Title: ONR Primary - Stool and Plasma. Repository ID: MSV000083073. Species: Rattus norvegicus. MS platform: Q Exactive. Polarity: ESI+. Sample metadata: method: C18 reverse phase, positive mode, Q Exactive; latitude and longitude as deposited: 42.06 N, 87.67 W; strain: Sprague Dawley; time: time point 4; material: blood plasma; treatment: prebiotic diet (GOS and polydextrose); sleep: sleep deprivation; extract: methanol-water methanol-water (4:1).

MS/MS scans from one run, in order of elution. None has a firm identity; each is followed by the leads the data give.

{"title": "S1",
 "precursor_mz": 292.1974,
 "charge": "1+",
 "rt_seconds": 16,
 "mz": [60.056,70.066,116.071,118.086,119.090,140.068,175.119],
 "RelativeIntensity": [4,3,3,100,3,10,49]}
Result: No annotation.

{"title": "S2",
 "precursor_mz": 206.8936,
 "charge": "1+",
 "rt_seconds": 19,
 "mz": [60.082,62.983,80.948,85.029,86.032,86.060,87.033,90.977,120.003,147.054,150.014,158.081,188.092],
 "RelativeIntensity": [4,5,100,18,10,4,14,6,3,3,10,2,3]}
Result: Probably not a sample metabolite as such: salt cluster ion, CHO2Cl2Na4+. Estimated probability 0.94.

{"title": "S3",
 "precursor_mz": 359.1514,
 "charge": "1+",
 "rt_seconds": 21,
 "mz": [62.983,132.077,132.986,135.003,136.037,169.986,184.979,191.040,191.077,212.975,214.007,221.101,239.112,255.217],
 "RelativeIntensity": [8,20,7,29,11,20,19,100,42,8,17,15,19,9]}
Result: Ion formula probably C13H28KN4O3S+. Another ion of the same compound would help confirm this. Estimated probability 0.52.
Fragment ions: m/z 191.077 C11H13NS+•; m/z 191.040 C10H9NOS+•; m/z 132.077 C4H10N3O2+

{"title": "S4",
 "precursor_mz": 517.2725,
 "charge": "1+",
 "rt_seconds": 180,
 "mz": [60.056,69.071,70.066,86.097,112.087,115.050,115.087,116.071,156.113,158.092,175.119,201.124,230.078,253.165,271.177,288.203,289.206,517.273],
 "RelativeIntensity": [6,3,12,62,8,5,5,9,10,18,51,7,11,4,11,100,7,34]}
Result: Ion C20H37N8O8+, likely [M+H]+ of C20H36N8O8; structure open. Likely class: Polypeptides. Estimated probability 0.84.
Fragment ions: m/z 517.273 C20H37N8O8+ precursor; m/z 288.203 C12H26N5O3+; m/z 271.177 C12H23N4O3+; m/z 230.078 C8H12N3O5+; m/z 201.124 C9H17N2O3+; m/z 175.119 C6H15N4O2+; m/z 158.092 C6H12N3O2+; m/z 156.113 C7H14N3O+; m/z 116.071 C5H10NO2+; m/z 115.087 C5H11N2O+; m/z 115.050 C4H7N2O2+; m/z 112.087 C5H10N3+; m/z 86.097 C5H12N+; m/z 70.066 C4H8N+

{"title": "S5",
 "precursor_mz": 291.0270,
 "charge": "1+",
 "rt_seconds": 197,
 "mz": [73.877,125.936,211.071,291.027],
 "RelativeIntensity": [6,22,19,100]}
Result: Ion formula probably C11H16O3PS2+. Estimated probability 0.51.

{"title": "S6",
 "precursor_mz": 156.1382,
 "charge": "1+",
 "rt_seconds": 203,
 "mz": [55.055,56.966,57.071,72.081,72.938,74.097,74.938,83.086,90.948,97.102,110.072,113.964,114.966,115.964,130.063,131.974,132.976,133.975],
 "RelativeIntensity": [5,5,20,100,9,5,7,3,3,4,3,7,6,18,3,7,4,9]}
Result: Ion C9H18NO+, likely [M+H]+ of C9H17NO; structure open. Estimated probability 0.83.
Fragment ions: m/z 97.102 C7H13+; m/z 74.097 C4H12N+; m/z 72.081 C4H10N+; m/z 57.071 C4H9+; m/z 55.055 C4H7+

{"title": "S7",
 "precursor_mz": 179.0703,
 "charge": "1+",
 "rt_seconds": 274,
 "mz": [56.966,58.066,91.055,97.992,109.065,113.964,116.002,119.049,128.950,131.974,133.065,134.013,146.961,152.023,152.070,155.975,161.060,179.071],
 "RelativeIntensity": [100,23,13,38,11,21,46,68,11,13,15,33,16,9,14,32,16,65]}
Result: Composition C10H11O3+; not identified further. This scan alone may not settle the call.

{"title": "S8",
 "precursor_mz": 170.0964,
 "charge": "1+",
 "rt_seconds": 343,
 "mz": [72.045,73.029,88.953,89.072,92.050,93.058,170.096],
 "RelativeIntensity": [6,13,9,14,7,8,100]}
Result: Composition C12H12N+; not identified further.

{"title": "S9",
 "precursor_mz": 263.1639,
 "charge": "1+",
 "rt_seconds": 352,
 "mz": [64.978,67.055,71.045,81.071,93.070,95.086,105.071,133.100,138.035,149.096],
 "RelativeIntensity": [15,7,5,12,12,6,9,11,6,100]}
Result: Ion C16H23O3+, likely [M+H]+ of C16H22O3; structure open. Estimated probability 0.82.
Fragment ions: m/z 149.096 C10H13O+; m/z 105.071 C8H9+; m/z 95.086 C7H11+; m/z 93.070 C7H9+; m/z 81.071 C6H9+; m/z 67.055 C5H7+

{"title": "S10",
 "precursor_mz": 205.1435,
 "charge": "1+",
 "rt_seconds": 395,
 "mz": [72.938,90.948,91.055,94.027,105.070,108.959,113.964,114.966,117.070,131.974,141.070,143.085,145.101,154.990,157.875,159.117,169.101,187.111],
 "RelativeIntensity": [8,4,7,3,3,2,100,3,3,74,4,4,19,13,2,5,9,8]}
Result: Reads as inorganic or metal-containing ion. Estimated probability 0.80.

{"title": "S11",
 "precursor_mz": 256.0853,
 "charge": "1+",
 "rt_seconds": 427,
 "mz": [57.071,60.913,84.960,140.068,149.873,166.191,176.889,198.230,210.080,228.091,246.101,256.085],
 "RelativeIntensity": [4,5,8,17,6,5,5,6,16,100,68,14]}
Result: Losses from the precursor: CO to 228.091, CH2O2 to 210.080.

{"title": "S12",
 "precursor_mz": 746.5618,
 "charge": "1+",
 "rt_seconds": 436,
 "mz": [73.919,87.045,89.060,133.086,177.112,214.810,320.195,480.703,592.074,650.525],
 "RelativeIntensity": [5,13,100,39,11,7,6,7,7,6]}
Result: Ion C37H80NO13+, likely [M+NH4]+ of C37H76O13; structure open. Likely class: Organooxygen compounds. Estimated probability 0.88.
Fragment ions: m/z 177.112 C8H17O4+; m/z 133.086 C6H13O3+; m/z 89.060 C4H9O2+; m/z 87.045 C4H7O2+
Structure candidates for C37H76O13 [M+NH4]+, most likely first: CCCCCCCCCCCCCOCCOCCOCCOCCOCCOCCOCCOCCOCCOCCOCCOCCO 46%; CC(C)CCCCCCCCCCOCCOCCOCCOCCOCCOCCOCCOCCOCCOCCOCCOCCO 4%; none of these 50%

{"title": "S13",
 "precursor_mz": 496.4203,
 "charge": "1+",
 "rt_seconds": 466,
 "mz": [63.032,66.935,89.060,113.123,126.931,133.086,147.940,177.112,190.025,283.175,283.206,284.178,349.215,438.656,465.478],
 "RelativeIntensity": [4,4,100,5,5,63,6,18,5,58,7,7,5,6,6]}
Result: Ion C26H58NO7+, likely [M+NH4]+ of C26H54O7; structure open. Estimated probability 0.89.
Fragment ions: m/z 283.175 C12H27O7+
Structure candidates for C26H54O7 [M+NH4]+, most likely first: 3,6,9,12,15,18-Hexaoxadotriacontan-1-ol, CCCCCCCCCCCCCCOCCOCCOCCOCCOCCOCCO 30%; CCCCCCCCCCCCC(C)OCCOCCOCCOCCOCCOCCO (in silico) 7%; none of these 63%

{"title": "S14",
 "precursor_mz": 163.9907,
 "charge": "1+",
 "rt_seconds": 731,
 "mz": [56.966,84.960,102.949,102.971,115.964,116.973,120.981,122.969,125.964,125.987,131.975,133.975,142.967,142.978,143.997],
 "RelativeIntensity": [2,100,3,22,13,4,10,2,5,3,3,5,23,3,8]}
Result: Reads as inorganic or metal-containing ion. Estimated probability 0.80.
